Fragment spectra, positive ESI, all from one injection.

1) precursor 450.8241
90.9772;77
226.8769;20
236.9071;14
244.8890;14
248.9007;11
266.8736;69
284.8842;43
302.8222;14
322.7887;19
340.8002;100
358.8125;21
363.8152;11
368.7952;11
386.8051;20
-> Likely inorganic or metal-containing ion. (p = 0.65). Elutes at 13.7 min.

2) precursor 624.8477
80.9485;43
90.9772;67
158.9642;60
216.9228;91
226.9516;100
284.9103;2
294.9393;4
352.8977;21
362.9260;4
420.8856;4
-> Likely inorganic or metal-containing ion. (p = 0.80). Elutes at 13.7 min.

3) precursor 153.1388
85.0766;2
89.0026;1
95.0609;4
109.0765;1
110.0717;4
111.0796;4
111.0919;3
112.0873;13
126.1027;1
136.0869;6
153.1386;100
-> Best ion formula, uncertain: C9H17N2+. This spectrum alone may not be enough to confirm it. Elutes at 13.6 min.

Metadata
Instrument: Q Exactive
Preparation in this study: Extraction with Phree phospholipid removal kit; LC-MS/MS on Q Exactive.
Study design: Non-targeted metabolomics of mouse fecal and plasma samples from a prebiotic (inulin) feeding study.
Run type: pooled QC
Project: Plasma and Fecal Samples
